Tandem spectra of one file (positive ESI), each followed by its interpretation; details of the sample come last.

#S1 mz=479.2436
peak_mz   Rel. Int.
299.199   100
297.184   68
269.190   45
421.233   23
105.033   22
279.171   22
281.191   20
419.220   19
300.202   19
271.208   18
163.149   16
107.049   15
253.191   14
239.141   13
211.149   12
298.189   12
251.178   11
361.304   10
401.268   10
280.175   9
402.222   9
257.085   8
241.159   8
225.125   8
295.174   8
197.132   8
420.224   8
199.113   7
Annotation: Ion formula probably C29H35O6+. It comes off at 5.4 min.
Peaks: 421.233: C27H33O4+; 419.220: C27H31O4+; 299.199: C20H27O2+; 297.184: C20H25O2+; 281.191: C20H25O+; 279.171: C20H23O+; 271.208: C19H27O+; 269.190: C19H25O+; 251.178: C19H23+; 241.159: C17H21O+; 239.141: C17H19O+; 225.125: C16H17O+; 211.149: C16H19+; 199.113: C14H15O+; 197.132: C15H17+; 163.149: C12H19+; 107.049: C7H7O+; 105.033: C7H5O+

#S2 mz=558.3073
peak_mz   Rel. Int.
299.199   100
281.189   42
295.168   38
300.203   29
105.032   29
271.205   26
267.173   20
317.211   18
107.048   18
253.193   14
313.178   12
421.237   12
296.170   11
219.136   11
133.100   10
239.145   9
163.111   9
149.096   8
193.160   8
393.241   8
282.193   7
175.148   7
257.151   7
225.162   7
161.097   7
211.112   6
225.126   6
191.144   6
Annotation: C31H44NO8+; most likely C31H40O8 as [M+NH4]+. No structure assigned. It comes off at 5.4 min.
Peaks: 421.237: C27H33O4+; 393.241: C26H33O3+; 317.211: C20H29O3+; 313.178: C20H25O3+; 299.199: C20H27O2+; 295.168: C20H23O2+; 281.189: C20H25O+; 271.205: C19H27O+; 267.173: C19H23O+; 257.151: C17H21O2+; 253.193: C19H25+; 239.145: C17H19O+; 225.162: C17H21+; 225.126: C16H17O+; 219.136: C14H19O2+; 211.112: C15H15O+; 193.160: C13H21O+; 191.144: C13H19O+; 175.148: C13H19+; 163.111: C11H15O+; 161.097: C11H13O+; 149.096: C10H13O+; 133.100: C10H13+; 107.048: C7H7O+; 105.032: C7H5O+

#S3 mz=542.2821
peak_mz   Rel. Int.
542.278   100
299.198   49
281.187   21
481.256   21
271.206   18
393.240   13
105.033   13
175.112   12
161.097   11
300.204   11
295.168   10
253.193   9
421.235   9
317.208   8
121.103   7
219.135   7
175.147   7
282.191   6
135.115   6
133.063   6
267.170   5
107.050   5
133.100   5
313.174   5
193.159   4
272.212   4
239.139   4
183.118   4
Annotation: C31H41O8+; most likely C31H40O8 as [M+H]+. No structure assigned. The selected precursor is its M+1 isotope peak. It comes off at 5.5 min.

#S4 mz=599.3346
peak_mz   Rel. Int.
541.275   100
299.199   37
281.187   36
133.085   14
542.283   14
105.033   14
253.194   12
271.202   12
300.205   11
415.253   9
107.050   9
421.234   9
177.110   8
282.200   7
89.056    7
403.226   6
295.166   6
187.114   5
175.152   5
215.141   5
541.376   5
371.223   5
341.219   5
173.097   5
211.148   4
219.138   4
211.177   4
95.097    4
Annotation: Ion formula probably C33H47N2O8+. Another ion of the same compound would help confirm this. It comes off at 5.5 min.
Peaks: 541.275: C31H41O8+; 371.223: C23H31O4+; 271.202: C14H27N2O3+; 253.194: C19H25+; 219.138: C14H19O2+; 215.141: C15H19O+; 211.148: C16H19+; 173.097: C12H13O+; 107.050: C7H7O+; 105.033: C7H5O+

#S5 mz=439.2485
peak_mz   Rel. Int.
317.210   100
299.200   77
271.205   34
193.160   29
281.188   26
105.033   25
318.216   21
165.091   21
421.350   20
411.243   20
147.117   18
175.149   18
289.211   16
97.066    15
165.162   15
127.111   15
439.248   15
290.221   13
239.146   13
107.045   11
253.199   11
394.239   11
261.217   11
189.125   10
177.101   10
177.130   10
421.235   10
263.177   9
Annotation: C27H35O5+; most likely C27H34O5 as [M+H]+. No structure assigned. It comes off at 5.6 min.
Possible structures for C27H34O5 [M+H]+ (probability): C=C1CCC2C(C=C(C)C(=O)C3(O)CC(C)C(O)C3C1OC(=O)c1ccccc1)C2(C)C (6%); 15beta-O-benzoyl-5alpha-hydroxyisolathyrol, CC1=CC2C(CC=C(C)C(O)C3C(O)C(C)CC3(OC(=O)c3ccccc3)C1=O)C2(C)C (4%); other (90%)
Peaks: 439.248: precursor; 421.235: C27H33O4+; 317.210: C20H29O3+; 299.200: C20H27O2+; 281.188: C20H25O+; 271.205: C19H27O+; 263.177: C20H23+; 193.160: C13H21O+; 189.125: C13H17O+; 175.149: C13H19+; 165.162: C12H21+; 165.091: C10H13O2+; 147.117: C11H15+; 127.111: C8H15O+; 105.033: C7H5O+; 97.066: C6H9O+

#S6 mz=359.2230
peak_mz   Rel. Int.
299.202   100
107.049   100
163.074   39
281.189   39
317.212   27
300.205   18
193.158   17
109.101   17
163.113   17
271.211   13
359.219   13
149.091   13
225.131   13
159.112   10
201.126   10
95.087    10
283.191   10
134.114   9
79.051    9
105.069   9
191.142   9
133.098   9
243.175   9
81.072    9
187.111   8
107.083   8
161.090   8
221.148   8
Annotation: C22H31O4+; most likely C22H30O4 as [M+H]+. No structure assigned. It comes off at 5.6 min.
Peaks: 359.219: precursor; 317.212: C20H29O3+; 299.202: C20H27O2+; 281.189: C20H25O+; 243.175: C17H23O+; 201.126: C14H17O+; 193.158: C13H21O+; 191.142: C13H19O+; 187.111: C13H15O+; 163.113: C11H15O+; 163.074: C10H11O2+; 109.101: C8H13+; 107.049: C7H7O+; 105.069: C8H9+

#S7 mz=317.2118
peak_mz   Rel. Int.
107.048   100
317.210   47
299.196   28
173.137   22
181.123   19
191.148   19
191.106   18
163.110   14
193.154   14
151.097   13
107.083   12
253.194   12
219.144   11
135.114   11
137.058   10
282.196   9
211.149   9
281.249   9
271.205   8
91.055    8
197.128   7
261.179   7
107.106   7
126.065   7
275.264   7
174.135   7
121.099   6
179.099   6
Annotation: Ion formula probably C20H29O3+. It comes off at 5.8 min.
Peaks: 317.210: precursor; 271.205: C19H27O+; 253.194: C19H25+; 211.149: C16H19+; 191.106: C12H15O2+; 181.123: C11H17O2+; 163.110: C11H15O+; 137.058: C8H9O2+; 121.099: C9H13+; 107.048: C7H7O+; 91.055: C7H7+

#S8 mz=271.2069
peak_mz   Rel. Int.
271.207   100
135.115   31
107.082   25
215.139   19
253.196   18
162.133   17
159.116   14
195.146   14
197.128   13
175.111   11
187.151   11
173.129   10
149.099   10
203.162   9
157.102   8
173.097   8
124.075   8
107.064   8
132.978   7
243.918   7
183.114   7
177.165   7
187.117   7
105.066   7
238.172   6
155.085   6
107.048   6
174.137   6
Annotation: Losses from the precursor: H2O to 253.196. It comes off at 5.8 min.

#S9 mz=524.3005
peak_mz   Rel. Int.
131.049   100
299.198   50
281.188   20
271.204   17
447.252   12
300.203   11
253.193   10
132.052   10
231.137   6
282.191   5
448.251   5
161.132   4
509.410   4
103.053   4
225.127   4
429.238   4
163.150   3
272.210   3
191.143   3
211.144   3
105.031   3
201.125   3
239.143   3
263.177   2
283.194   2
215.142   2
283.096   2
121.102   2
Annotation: [M+NH4]+ of C31H38O6; a weak lead is C=C1CCC2C(C=C(C)C(=O)C3(OC(C)=O)CC(C)C(OC(=O)C=Cc4ccccc4)C3C1O)C2(C)C or something close to it. It comes off at 6.0 min.
Peaks: 448.251: C28H34NO4+; 447.252: C29H35O4+; 299.198: C20H27O2+; 281.188: C20H25O+; 271.204: C19H27O+; 253.193: C19H25+; 231.137: C15H19O2+; 131.049: C9H7O+

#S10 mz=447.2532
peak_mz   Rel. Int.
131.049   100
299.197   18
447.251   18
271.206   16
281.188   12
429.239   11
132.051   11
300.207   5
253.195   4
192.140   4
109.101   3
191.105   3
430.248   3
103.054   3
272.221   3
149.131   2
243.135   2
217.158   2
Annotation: Ion formula probably C29H35O4+. May be an in-source fragment. It comes off at 6.0 min.
Peaks: 447.251: precursor; 429.239: C29H33O3+; 299.197: C20H27O2+; 281.188: C20H25O+; 271.206: C19H27O+; 131.049: C9H7O+

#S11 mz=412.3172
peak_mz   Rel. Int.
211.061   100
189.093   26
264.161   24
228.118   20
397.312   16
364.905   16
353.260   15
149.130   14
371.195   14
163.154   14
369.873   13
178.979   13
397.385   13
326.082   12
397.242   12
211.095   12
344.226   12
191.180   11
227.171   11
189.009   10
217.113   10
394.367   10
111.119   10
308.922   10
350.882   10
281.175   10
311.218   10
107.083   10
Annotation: Ion formula C22H42N3O4+; adduct and structure open. Another ion of the same compound would help confirm this. Much of the strong signal is not assigned to this ion. It comes off at 6.1 min.

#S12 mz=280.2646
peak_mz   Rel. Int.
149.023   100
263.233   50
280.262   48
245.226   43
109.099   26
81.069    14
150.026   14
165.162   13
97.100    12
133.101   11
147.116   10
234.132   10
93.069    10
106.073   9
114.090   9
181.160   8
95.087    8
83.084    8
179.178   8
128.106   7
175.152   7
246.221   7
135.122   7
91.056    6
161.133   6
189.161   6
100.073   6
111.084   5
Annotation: Ion formula probably C18H34NO+. It comes off at 6.1 min.

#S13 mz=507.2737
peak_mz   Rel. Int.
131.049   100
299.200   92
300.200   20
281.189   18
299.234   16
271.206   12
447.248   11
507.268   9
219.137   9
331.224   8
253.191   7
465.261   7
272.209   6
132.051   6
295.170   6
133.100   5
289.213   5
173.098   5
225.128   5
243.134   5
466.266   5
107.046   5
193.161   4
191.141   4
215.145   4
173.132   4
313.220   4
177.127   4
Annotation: C31H39O6+; most likely C31H38O6 as [M+H]+. No structure assigned. It comes off at 6.5 min.
Peaks: 507.268: precursor; 465.261: C29H37O5+; 447.248: C29H35O4+; 331.224: C21H31O3+; 299.234: C21H31O+; 299.200: C20H27O2+; 295.170: C20H23O2+; 289.213: C19H29O2+; 281.189: C20H25O+; 271.206: C19H27O+; 225.128: C16H17O+; 219.137: C14H19O2+; 215.145: C15H19O+; 191.141: C13H19O+; 177.127: C12H17O+; 173.132: C13H17+; 133.100: C10H13+; 131.049: C9H7O+

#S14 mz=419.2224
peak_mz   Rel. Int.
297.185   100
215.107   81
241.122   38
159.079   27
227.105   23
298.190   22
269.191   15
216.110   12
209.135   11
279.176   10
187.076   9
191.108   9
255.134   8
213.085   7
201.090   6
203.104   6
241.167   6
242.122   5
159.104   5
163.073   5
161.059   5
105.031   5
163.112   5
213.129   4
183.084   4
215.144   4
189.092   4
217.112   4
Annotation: C27H31O4+; most likely C27H30O4 as [M+H]+. No structure assigned. It comes off at 6.5 min.
Peaks: 297.185: C20H25O2+; 279.176: C20H23O+; 269.191: C19H25O+; 241.122: C16H17O2+; 227.105: C15H15O2+; 215.144: C15H19O+; 215.107: C14H15O2+; 213.129: C15H17O+; 203.104: C13H15O2+; 201.090: C13H13O2+; 191.108: C12H15O2+; 189.092: C12H13O2+; 187.076: C12H11O2+; 163.112: C11H15O+; 161.059: C10H9O2+; 159.079: C11H11O+; 105.031: C7H5O+

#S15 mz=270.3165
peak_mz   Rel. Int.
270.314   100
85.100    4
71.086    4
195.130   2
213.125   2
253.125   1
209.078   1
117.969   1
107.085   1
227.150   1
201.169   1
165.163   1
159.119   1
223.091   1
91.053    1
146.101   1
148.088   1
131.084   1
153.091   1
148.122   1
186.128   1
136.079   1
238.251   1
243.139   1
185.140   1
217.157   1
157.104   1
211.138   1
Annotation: Ion formula probably C18H40N+. It comes off at 6.6 min.

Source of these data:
Species: Euphorbia weberbaueri
Instrument: Maxis II q-TOF
Preparation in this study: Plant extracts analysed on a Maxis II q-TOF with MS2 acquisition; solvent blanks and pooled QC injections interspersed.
Title: Various plant parts
Tags: Euphorbia, LC-MS
